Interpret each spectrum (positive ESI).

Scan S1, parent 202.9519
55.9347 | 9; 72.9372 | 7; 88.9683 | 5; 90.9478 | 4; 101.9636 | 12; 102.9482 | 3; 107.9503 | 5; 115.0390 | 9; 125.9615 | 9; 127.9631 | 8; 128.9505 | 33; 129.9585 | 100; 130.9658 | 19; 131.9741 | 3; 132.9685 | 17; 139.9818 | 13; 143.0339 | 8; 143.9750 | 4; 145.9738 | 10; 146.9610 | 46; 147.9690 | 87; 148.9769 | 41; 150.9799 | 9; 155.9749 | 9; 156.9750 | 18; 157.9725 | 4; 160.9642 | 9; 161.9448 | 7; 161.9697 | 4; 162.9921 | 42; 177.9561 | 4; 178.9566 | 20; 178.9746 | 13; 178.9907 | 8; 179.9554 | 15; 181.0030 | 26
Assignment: Reads as inorganic or metal-containing ion. Estimated probability 0.80. Observed at 0.2 min.

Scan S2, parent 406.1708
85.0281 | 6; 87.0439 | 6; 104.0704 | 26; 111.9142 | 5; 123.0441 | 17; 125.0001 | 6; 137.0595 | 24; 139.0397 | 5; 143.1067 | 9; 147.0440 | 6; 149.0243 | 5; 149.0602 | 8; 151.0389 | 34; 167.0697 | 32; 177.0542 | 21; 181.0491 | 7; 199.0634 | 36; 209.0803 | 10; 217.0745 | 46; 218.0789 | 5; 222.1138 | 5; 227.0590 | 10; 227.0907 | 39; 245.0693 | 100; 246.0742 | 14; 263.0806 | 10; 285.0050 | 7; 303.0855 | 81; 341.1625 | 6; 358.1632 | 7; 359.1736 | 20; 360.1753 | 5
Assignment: Low-mass fragments fit 143.1067 C8H15O2+, 137.0595 C8H9O2+, 123.0441 C7H7O2+, 104.0704 C4H10NO2+, 87.0439 C4H7O2+, 85.0281 C4H5O2+. Formula: undetermined. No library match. Observed at 0.8 min.

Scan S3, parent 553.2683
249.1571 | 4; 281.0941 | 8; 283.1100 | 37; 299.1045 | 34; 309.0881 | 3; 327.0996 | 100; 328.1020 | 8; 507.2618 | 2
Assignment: Candidate ion formulas, none certain: C26H41N4O7S+ (score 0.13, explains 87%). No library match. Observed at 1.0 min.

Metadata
Source given for the study: built environment
MS platform: Q Exactive
Study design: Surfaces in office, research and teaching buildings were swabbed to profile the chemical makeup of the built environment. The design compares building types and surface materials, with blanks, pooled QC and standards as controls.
Method: C18 positive ESI Q Exactive Plus
Surface location: floor_addIfOfficeOrLab
Extract: 50% ethanol
Material: cloth surface swab
Setting: office building
Dataset: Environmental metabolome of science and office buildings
Tags: built environment
Accession: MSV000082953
